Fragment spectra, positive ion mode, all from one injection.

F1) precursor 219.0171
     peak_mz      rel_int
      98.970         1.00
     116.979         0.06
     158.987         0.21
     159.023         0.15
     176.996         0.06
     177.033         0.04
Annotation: Reads as inorganic or metal-containing ion. (p = 0.80). RT = 6 s

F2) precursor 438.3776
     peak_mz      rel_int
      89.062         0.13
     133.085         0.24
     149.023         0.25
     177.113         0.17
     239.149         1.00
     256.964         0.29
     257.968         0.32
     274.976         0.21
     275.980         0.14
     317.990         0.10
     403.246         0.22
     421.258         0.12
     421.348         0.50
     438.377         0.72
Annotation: The ion is C23H52NO6+. A better scan would help confirm this. RT = 9 s

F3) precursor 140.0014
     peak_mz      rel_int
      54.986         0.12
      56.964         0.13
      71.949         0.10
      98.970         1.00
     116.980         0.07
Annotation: Reads as inorganic or metal-containing ion. (p = 0.80). RT = 12 s

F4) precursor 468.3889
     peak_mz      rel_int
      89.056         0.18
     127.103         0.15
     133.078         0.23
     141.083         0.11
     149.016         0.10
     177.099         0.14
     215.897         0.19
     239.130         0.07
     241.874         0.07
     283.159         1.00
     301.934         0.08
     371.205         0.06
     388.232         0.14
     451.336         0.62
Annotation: Tentative composition C24H54NO7+. A better scan would help confirm this. Some main peaks are unassigned, so the spectrum may be mixed. RT = 14 s

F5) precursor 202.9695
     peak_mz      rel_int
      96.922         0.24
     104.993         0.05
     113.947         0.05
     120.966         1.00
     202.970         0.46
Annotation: Likely salt cluster ion: C2H6O6PNa2+. (p = 0.97). RT = 22 s

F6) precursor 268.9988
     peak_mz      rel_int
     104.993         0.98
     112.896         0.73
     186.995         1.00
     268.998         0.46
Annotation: Likely salt cluster ion: C6H9O6Na4+. (p = 0.89). RT = 22 s

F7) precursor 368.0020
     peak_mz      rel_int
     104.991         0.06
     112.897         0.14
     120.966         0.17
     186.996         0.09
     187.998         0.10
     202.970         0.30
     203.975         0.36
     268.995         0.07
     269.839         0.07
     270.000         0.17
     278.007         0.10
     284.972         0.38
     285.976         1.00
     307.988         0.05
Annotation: Reads as inorganic or metal-containing ion. (p = 0.80). RT = 22 s

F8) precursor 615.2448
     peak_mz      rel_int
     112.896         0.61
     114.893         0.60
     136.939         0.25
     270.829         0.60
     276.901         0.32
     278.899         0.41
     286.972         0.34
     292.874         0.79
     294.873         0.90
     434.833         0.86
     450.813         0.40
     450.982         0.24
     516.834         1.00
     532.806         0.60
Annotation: Tentative composition C33H35N4O8+. A better scan would help confirm this. Some main peaks are unassigned, so the spectrum may be mixed. RT = 22 s

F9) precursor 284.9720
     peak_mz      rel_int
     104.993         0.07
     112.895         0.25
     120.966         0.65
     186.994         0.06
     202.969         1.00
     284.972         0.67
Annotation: Reads as inorganic or metal-containing ion. (p = 0.80). RT = 24 s

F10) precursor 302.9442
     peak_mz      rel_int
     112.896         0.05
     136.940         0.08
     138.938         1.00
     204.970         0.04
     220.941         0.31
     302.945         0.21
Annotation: Reads as inorganic or metal-containing ion. (p = 0.80). RT = 24 s

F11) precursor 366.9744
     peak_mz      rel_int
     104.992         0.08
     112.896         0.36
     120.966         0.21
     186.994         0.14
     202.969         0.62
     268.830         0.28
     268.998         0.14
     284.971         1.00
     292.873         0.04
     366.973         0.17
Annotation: Reads as inorganic or metal-containing ion. (p = 0.80). RT = 24 s

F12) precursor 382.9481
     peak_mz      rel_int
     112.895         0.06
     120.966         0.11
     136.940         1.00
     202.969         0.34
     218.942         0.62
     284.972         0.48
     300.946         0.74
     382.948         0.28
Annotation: Reads as inorganic or metal-containing ion. (p = 0.80). RT = 24 s

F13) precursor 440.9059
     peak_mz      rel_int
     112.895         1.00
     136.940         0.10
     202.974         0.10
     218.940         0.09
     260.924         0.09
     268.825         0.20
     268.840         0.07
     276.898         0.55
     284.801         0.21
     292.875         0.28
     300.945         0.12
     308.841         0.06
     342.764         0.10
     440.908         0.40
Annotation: Reads as inorganic or metal-containing ion. (p = 0.80). RT = 24 s

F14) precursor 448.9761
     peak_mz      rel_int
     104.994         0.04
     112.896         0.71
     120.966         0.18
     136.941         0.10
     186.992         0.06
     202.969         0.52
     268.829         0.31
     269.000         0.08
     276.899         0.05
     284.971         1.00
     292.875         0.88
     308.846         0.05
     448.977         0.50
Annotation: Reads as inorganic or metal-containing ion. (p = 0.80). RT = 25 s

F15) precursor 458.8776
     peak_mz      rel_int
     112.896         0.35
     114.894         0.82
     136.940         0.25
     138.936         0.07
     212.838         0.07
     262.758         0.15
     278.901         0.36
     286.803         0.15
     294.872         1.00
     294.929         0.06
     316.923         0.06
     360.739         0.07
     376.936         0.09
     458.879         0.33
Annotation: Reads as inorganic or metal-containing ion. (p = 0.80). RT = 25 s

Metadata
Organism: Homo sapiens
Material: plasma
Time: visit 3
Clinical group: metabolic syndrome
Project: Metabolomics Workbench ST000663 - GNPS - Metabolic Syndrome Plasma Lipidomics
